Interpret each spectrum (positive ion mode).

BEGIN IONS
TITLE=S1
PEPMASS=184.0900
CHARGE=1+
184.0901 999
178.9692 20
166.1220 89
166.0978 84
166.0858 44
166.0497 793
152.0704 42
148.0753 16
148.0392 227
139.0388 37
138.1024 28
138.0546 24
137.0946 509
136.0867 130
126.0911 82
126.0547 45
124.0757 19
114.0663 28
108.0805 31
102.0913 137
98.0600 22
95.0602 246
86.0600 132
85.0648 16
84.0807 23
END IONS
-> Precursor loses CH4S to 136.0867. Fragments with one fitting formula: 136.0867 C7H10N3+, 95.0602 C5H7N2+. RT 26 s.

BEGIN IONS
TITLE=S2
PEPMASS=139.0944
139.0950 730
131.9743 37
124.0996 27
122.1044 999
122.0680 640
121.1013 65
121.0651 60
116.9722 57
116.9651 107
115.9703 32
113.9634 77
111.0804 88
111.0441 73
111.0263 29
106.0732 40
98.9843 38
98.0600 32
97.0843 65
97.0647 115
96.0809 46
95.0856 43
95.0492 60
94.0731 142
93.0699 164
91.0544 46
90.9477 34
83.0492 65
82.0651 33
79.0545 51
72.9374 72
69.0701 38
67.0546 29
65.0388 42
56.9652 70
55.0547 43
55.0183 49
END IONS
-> Best ion formula, uncertain: C8H12NO+. The selected precursor is its M+1 isotope peak. RT 34 s.

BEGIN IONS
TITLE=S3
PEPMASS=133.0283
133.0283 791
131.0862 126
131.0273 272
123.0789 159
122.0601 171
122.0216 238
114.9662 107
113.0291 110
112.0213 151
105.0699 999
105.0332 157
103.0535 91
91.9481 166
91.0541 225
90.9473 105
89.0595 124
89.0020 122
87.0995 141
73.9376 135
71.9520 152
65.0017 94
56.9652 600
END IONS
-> Best ion formula, uncertain: C8H5O2+. May be an in-source fragment. RT 37 s.

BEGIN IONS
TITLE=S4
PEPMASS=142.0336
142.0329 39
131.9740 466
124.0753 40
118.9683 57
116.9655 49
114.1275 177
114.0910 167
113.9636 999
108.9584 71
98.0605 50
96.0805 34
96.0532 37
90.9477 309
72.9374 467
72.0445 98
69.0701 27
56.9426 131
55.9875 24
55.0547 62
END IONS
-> Fragments with one fitting formula: 72.0445 C3H6NO+. RT 39 s.

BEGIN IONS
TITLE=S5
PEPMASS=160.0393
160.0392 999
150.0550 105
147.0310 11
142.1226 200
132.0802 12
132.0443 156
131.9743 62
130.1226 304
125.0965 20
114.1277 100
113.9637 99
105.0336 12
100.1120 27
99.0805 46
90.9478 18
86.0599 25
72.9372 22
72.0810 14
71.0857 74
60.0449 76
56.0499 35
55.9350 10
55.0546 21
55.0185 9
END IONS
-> Ion formula C9H6NO2+; adduct and structure open. This ion alone may not settle the call. RT 71 s.

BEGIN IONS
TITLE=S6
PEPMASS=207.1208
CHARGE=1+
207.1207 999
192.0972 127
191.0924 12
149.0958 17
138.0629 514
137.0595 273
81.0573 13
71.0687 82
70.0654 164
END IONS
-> Best ion formula, uncertain: C12H16NO2+. The selected precursor is its M+1 isotope peak. RT 82 s.

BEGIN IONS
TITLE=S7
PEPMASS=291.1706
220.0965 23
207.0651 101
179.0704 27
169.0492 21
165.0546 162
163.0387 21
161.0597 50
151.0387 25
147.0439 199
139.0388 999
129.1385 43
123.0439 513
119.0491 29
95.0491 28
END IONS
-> Fragments with one fitting formula: 139.0388 C7H7O3+, 123.0439 C7H7O2+. RT 86 s.

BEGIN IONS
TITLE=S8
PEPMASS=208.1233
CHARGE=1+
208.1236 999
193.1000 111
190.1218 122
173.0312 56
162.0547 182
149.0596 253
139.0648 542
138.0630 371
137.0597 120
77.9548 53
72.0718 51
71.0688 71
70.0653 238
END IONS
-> No confident match or formula. RT 87 s.

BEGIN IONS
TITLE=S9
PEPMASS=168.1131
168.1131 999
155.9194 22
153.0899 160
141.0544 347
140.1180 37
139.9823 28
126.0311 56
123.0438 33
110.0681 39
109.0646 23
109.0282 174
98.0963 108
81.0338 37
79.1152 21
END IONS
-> Best ion formula, uncertain: C8H14N3O+. This ion alone may not settle the call. RT 89 s.

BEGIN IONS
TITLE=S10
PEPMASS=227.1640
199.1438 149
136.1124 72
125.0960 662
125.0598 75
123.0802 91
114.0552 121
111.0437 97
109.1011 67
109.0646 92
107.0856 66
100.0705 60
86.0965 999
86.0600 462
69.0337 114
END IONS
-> Fragments with one fitting formula: 125.0960 C8H13O+, 125.0598 C7H9O2+, 123.0802 C8H11O+, 111.0437 C6H7O2+, 109.1011 C8H13+, 109.0646 C7H9O+, 107.0856 C8H11+, 69.0337 C4H5O+. RT 106 s.

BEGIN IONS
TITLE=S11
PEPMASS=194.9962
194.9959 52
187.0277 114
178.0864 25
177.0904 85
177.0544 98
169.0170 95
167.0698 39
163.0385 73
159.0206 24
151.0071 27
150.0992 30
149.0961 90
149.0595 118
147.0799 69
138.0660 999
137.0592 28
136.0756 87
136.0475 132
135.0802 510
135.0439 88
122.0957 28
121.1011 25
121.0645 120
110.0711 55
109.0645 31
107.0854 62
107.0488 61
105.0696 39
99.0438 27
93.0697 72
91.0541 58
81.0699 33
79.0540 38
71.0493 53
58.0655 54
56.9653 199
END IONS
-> Fragments with one fitting formula: 71.0493 C4H7O+. RT 111 s.

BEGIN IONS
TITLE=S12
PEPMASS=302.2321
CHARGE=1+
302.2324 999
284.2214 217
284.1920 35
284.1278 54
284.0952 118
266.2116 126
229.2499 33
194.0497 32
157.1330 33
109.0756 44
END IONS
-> Likely formula C16H31NO4 ([M+H]+, ion C16H32NO4+). RT 117 s.

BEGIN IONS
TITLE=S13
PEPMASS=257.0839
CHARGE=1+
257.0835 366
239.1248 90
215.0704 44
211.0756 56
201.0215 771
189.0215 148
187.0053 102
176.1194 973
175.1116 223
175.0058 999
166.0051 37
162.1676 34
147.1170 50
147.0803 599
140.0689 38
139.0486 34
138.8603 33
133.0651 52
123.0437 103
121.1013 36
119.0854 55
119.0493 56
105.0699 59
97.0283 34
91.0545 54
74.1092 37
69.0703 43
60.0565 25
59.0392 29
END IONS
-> Likely formula C12H16O4S ([M+H]+, ion C12H17O4S+). (p = 0.84). RT 129 s.
Ranked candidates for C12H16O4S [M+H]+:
  Benfuresate, CCS(=O)(=O)Oc1ccc2c(c1)C(C)(C)CO2 0.46
  2-ethoxy-3,4,5,6-tetrahydronaphthalene-1-sulfonic acid, CCOC1=C(S(=O)(=O)O)C2=C(CCC=C2)CC1 0.04
  not listed 0.50
Peaks:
  m/z 257.0835 C12H17O4S+ precursor
  m/z 201.0215 C8H9O4S+ loss of C4H8
  m/z 189.0215 C7H9O4S+ loss of C5H8
  m/z 187.0053 C7H7O4S+ loss of C5H10
  m/z 176.1194 C12H16O+•
  m/z 175.1116 C12H15O+ loss of H2O3S
  m/z 175.0058 C6H7O4S+ loss of C6H10
  m/z 147.1170 C11H15+ loss of CH2O4S
  m/z 147.0803 C10H11O+ loss of C2H6O3S
  m/z 133.0651 C9H9O+ loss of C3H8O3S
  m/z 123.0437 C7H7O2+ loss of C5H10O2S
  m/z 119.0854 C9H11+ loss of C3H6O4S
  m/z 119.0493 C8H7O+ loss of C4H10O3S
  m/z 105.0699 C8H9+ loss of C4H8O4S
  m/z 91.0545 C7H7+ loss of C5H10O4S
  m/z 69.0703 C5H9+ loss of C7H8O4S

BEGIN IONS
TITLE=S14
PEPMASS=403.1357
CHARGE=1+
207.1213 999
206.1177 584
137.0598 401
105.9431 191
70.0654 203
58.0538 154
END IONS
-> Fragments with one fitting formula: 137.0598 C8H9O2+, 70.0654 C4H8N+. Commonly read as 70.0654 (proline immonium), though other structures fit. RT 130 s.

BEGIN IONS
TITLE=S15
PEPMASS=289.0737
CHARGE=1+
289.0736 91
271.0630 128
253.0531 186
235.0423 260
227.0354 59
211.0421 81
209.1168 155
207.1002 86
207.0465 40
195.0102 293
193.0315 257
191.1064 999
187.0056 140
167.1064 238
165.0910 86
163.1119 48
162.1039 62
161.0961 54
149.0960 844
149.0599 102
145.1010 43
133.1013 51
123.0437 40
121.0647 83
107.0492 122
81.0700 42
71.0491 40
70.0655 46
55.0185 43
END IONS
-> Likely formula C12H16O6S ([M+H]+, ion C12H17O6S+). (p = 0.82). RT 130 s.
Ranked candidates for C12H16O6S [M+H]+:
  O=C(O)CCCCCc1cccc(OS(=O)(=O)O)c1 (in silico) 0.08
  O=C(O)CCCCCc1ccc(OS(=O)(=O)O)cc1 (in silico) 0.04
  not listed 0.88
Peaks:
  m/z 289.0736 C12H17O6S+ precursor
  m/z 271.0630 C12H15O5S+ loss of H2O
  m/z 253.0531 C12H13O4S+ loss of 2 H2O
  m/z 235.0423 C12H11O3S+ loss of 3 H2O
  m/z 211.0421 C10H11O3S+ loss of C2H6O3
  m/z 209.1168 C12H17O3+ loss of SO3
  m/z 207.0465 C11H11O2S+ loss of CH6O4
  m/z 195.0102 C9H7O3S+ loss of C3H10O3
  m/z 193.0315 C10H9O2S+ loss of C2H8O4
  m/z 191.1064 C12H15O2+ loss of H2O4S
  m/z 187.0056 C7H7O4S+ loss of C5H10O2
  m/z 167.1064 C10H15O2+ loss of C2H2O4S
  m/z 165.0910 C10H13O2+ loss of C2H4O4S
  m/z 163.1119 C11H15O+ loss of CH2O5S
  m/z 161.0961 C11H13O+ loss of CH4O5S
  m/z 149.0960 C10H13O+ loss of C2H4O5S
  m/z 149.0599 C9H9O2+ loss of C3H8O4S
  m/z 145.1010 C11H13+ loss of CH4O6S
  m/z 121.0647 C8H9O+ loss of C4H8O5S
  m/z 107.0492 C7H7O+ loss of C5H10O5S
  m/z 81.0700 C6H9+
  m/z 71.0491 C4H7O+
  m/z 55.0185 C3H3O+

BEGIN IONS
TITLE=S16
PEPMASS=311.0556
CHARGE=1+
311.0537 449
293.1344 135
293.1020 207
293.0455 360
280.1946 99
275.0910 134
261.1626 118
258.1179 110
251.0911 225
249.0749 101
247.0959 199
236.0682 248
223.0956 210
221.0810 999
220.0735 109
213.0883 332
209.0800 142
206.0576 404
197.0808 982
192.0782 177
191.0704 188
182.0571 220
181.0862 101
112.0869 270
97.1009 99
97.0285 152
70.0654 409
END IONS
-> Precursor loses H2O to 293.0455. Fragments with one fitting formula: 97.1009 C7H13+, 97.0285 C5H5O2+, 70.0654 C4H8N+. Commonly read as 70.0654 (proline immonium), though other structures fit. Candidate ion formulas, none certain: C15H13ClN2NaO2+ 0.10. RT 131 s.

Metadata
Source given for the study: environmental samples
Mass spectrometer: Q Exactive
Preparation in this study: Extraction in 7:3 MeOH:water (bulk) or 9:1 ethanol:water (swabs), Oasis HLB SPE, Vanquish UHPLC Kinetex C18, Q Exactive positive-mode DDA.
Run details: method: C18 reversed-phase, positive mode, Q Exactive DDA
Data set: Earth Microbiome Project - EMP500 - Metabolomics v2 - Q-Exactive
